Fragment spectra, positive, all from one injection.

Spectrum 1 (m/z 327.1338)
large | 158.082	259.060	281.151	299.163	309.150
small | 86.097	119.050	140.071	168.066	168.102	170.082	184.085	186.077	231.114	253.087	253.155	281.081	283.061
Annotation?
Low-mass fragments fit 170.082 C8H12NO3+, 168.066 C8H10NO3+, 158.082 C7H12NO3+, 140.071 C7H10NO2+, 86.097 C5H12N+. Retention 607 s.

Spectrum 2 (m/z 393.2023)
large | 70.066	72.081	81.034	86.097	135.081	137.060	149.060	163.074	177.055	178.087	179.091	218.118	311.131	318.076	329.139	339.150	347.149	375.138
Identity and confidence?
Low-mass fragments fit 135.081 C9H11O+, 86.097 C5H12N+, 81.034 C5H5O+, 72.081 C4H10N+, 70.066 C4H8N+. Possible markers: 86.097 (leucine or isoleucine immonium), 70.066 (proline immonium). Retention 605 s.

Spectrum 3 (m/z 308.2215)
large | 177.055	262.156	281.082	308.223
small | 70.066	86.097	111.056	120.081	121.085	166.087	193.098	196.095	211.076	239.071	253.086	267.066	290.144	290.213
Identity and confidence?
Neutral losses: H2O to 290.213. Low-mass fragments fit 120.081 C8H10N+, 86.097 C5H12N+, 70.066 C4H8N+. Possible markers: 120.081 (phenylalanine immonium), 86.097 (leucine or isoleucine immonium). Retention 603 s.

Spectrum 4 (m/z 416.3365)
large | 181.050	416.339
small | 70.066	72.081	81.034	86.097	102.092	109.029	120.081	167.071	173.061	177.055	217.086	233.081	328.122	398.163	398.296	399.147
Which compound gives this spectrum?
Ion formula probably C23H46NO5+. (p = 0.56). Retention 607 s.
Peak formulas, by exact mass: 70.066 C4H8N+ | 72.081 C4H10N+ | 81.034 C5H5O+ | 86.097 C5H12N+ | 102.092 C5H12NO+ | 109.029 C6H5O2+ | 120.081 C8H10N+ | 167.071 C9H11O3+ | 416.339 C23H46NO5+ (precursor)

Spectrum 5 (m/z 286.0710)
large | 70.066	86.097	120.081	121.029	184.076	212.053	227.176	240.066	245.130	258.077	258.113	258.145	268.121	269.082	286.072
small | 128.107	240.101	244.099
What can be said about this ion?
Ion formula C15H12NO5+; adduct and structure open. Retention 604 s.

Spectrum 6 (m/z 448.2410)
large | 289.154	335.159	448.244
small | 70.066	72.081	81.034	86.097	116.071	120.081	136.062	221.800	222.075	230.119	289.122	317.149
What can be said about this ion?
Low-mass fragments fit 86.097 C5H12N+, 81.034 C5H5O+, 70.066 C4H8N+. Retention 605 s.

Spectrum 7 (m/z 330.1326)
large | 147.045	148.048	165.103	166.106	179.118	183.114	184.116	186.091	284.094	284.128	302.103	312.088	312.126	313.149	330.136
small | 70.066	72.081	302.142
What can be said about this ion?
Ion formula probably C18H20NO5+. A better scan would help confirm this. Retention 606 s.

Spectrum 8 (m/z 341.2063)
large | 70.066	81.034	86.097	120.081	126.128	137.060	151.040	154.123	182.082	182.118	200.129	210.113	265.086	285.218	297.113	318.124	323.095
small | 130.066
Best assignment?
Ion formula probably C17H29N2O5+. A better scan would help confirm this. (p = 0.58). Retention 603 s.
Peak formulas, by exact mass: 70.066 C4H8N+ | 81.034 C5H5O+ | 86.097 C5H12N+ | 120.081 C8H10N+ | 126.128 C8H16N+ | 130.066 C9H8N+ | 137.060 C8H9O2+ | 151.040 C8H7O3+ | 154.123 C9H16NO+ | 182.082 C9H12NO3+ | 182.118 C10H16NO2+ | 200.129 C10H18NO3+ | 210.113 C11H16NO3+ | 285.218 C15H29N2O3+

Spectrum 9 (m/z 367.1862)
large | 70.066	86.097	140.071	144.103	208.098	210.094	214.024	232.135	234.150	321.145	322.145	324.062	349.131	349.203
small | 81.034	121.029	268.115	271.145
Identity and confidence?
Ion formula probably C18H27N2O6+. (p = 0.52). Retention 606 s.
Peak formulas, by exact mass: 70.066 C4H8N+ | 81.034 C5H5O+ | 86.097 C5H12N+ | 121.029 C7H5O2+ | 140.071 C7H10NO2+ | 144.103 C7H14NO2+ | 208.098 C11H14NO3+ | 214.024 C7H6N2O6+• | 232.135 C14H18NO2+ | 234.150 C14H20NO2+ | 271.145 C16H19N2O2+

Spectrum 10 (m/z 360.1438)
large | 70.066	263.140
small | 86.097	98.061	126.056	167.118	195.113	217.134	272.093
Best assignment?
Ion formula probably C19H22NO6+. This ion alone may not settle the call. Retention 606 s.

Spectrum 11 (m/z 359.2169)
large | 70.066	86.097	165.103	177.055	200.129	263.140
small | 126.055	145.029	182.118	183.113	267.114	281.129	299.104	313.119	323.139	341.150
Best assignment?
Low-mass fragments fit 165.103 C9H13N2O+, 86.097 C5H12N+, 70.066 C4H8N+. Possible markers: 86.097 (leucine or isoleucine immonium), 70.066 (proline immonium). Retention 604 s.

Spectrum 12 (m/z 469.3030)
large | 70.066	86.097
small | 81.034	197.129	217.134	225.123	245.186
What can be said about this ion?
Low-mass fragments fit 86.097 C5H12N+, 70.066 C4H8N+. Possible markers: 86.097 (leucine or isoleucine immonium), 70.066 (proline immonium). Tentative formulas, best first: C21H46N2O7P+ (score 0.09, explains 78%). Retention 605 s.

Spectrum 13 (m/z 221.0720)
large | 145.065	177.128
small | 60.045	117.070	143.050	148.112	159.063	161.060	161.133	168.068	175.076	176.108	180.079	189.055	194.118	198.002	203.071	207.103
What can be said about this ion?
Low-mass fragments fit 117.070 C9H9+. Retention 604 s.

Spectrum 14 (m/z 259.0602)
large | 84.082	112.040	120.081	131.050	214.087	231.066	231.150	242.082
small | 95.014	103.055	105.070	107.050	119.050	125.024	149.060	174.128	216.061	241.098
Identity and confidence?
Neutral losses: CO to 231.066. Low-mass fragments fit 125.024 C6H5O3+, 112.040 C5H6NO2+, 107.050 C7H7O+, 103.055 C8H7+, 95.014 C5H3O2+, 84.082 C5H10N+. Possible markers: 84.082 (lysine or pipecolate immonium). Retention 607 s.

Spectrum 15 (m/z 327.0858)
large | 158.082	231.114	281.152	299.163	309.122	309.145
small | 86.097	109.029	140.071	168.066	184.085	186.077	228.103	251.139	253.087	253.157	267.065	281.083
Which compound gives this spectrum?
Low-mass fragments fit 168.066 C8H10NO3+, 158.082 C7H12NO3+, 140.071 C7H10NO2+, 109.029 C6H5O2+, 86.097 C5H12N+. Retention 604 s.

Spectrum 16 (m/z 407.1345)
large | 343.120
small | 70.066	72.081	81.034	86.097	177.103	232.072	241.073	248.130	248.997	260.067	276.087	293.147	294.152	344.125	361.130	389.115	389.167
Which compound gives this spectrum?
Neutral losses: CH2O2 + H2O to 343.120. Low-mass fragments fit 86.097 C5H12N+, 81.034 C5H5O+, 72.081 C4H10N+, 70.066 C4H8N+. Retention 607 s.

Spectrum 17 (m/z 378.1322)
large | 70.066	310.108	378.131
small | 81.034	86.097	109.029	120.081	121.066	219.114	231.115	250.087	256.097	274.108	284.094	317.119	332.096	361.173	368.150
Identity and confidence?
Low-mass fragments fit 121.066 C8H9O+, 120.081 C8H10N+, 109.029 C6H5O2+, 86.097 C5H12N+, 81.034 C5H5O+, 70.066 C4H8N+. Possible markers: 70.066 (proline immonium). Tentative formulas, best first: C22H20NO5+ (score 0.08, explains 77%). Retention 604 s.

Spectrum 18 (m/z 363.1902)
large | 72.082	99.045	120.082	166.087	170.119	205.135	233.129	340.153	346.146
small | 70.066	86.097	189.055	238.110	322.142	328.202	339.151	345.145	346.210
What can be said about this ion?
Low-mass fragments fit 170.119 C9H16NO2+, 120.082 C8H10N+, 99.045 C5H7O2+, 86.097 C5H12N+, 72.082 C4H10N+, 70.066 C4H8N+. Possible markers: 120.082 (phenylalanine immonium). Retention 604 s.

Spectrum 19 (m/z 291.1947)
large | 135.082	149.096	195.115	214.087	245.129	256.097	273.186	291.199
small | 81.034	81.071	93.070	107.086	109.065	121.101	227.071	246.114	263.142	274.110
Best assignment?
Neutral losses: H2O to 273.186. Low-mass fragments fit 121.101 C9H13+, 109.065 C7H9O+, 107.086 C8H11+, 93.070 C7H9+, 81.071 C6H9+, 81.034 C5H5O+. Retention 604 s.

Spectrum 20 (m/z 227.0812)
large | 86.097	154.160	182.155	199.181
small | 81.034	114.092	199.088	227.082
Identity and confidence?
Ion formula probably C13H11N2O2+. The call may need more than this one scan. Some main peaks are unassigned, so the spectrum may be mixed. Retention 607 s.

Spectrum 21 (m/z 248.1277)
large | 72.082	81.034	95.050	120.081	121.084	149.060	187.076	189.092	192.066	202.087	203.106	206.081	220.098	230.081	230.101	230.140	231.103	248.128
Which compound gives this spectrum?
Neutral losses: C2H4 to 220.098, C3H6 to 206.081, C2H6O to 202.087, C4H8 to 192.066. Low-mass fragments fit 120.081 C8H10N+, 95.050 C6H7O+, 81.034 C5H5O+, 72.082 C4H10N+. Possible markers: 120.081 (phenylalanine immonium). Retention 605 s.

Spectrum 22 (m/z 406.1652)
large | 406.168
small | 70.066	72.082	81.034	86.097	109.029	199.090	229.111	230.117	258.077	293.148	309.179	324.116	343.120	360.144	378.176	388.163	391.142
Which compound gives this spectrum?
Low-mass fragments fit 109.029 C6H5O2+, 86.097 C5H12N+, 81.034 C5H5O+, 72.082 C4H10N+, 70.066 C4H8N+. Retention 608 s.

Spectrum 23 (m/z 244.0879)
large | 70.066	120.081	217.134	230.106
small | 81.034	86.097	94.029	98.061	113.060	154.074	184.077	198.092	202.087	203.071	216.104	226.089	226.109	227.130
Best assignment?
No confident match or formula. Retention 604 s.

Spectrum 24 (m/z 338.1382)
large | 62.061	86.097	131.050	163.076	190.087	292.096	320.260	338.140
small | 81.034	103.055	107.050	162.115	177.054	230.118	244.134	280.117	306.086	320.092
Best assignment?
Low-mass fragments fit 107.050 C7H7O+, 103.055 C8H7+, 86.097 C5H12N+, 81.034 C5H5O+, 62.061 C2H8NO+. Possible markers: 86.097 (leucine or isoleucine immonium). Tentative formulas, best first: C12H24N3O6S+ (score 0.09, explains 69%). Retention 608 s.

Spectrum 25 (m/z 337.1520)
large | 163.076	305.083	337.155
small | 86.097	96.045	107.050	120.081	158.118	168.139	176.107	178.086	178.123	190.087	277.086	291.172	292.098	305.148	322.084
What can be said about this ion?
Ion formula probably C18H22N2NaO3+. This ion alone may not settle the call. (p = 0.74). Retention 608 s.
Peak formulas, by exact mass: 86.097 C5H12N+ | 96.045 C5H6NO+ | 107.050 C7H7O+ | 120.081 C8H10N+ | 158.118 C8H16NO2+ | 163.076 C10H11O2+ | 168.139 C10H18NO+ | 176.107 C11H14NO+ | 178.123 C11H16NO+ | 190.087 C11H12NO2+ | 277.086 C16H14NaO3+ | 337.155 C18H22N2NaO3+ (precursor)

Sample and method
Source given for the study: cereal vinegar sediment (food)
Acquired on: Q Exactive HF-X
Method: positive mode, HSS T3, Q Exactive HF-X
Extract: 80% methanol
Material: cereal vinegar sediment
Dataset: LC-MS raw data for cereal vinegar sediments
Keywords: cereal vinegar sediment, LC-MS
Accession: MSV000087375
